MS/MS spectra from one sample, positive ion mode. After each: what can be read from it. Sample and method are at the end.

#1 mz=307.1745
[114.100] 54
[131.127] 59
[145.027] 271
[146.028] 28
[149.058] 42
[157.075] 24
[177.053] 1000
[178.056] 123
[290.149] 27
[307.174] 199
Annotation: Likely Feruloyl agmatine, COc1cc(C=CC(=O)NCCCCNC(=N)N)ccc1O (C15H22N4O3, [M+H]+). Class: Cinnamic acids and derivatives. (p = 0.86). tR 2.0 min.
Ranked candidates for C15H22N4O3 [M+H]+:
86% Feruloyl agmatine, COc1cc(C=CC(=O)NCCCCNC(=N)N)ccc1O
14% not listed
Fragment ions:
m/z 307.174 C15H23N4O3+ precursor
m/z 177.053 C10H9O3+ feruloyl acylium
m/z 149.058 C9H9O2+ (piece *C=Cc1ccc(O)c(OC)c1)
m/z 145.027 C9H5O2+ (C6H18N4O lost)
m/z 131.127 C5H15N4+ (piece *NCCCCNC(=N)N)
m/z 114.100 C5H12N3+ (piece *CCCCNC(=N)N)

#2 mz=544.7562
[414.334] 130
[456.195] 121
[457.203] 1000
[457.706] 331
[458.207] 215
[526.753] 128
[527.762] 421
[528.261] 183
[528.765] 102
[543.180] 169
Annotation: Unassigned. tR 3.0 min.

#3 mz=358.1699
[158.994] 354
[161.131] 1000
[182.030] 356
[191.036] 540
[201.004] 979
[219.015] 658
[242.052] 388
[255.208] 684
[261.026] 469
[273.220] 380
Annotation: Fragments with one fitting formula: 161.131 C12H17+. tR 3.5 min.

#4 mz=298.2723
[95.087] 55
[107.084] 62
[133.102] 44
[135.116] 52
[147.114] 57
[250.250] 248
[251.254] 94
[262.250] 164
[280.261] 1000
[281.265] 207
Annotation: Tentatively the lipid SPB 18:2;O2 (C18H35NO2, [M+H]+). (p = 0.61). tR 5.2 min.
Fragment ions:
m/z 280.261 C18H34NO+ (H2O lost)
m/z 262.250 C18H32N+ (2 H2O lost)
m/z 250.250 C17H32N+ (CH4O2 lost)
m/z 135.116 C10H15+ (C8H21NO2 lost)
m/z 107.084 C8H11+ (C10H25NO2 lost)

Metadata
Sample origin: Solanum lycopersicum
MS platform: maXis
Preparation in this study: Tissue extracted in 2:2:1 ethyl acetate:methanol:water with bead beating, dried, resuspended in 9:1 methanol:water; C18 Kinetex UHPLC, water/acetonitrile formic acid gradient, Bruker maXis QTOF ESI positive DDA.
Sample: method: maXis QTOF, C18, positive mode; material: stem
Title: 3D Nightshade MaXis
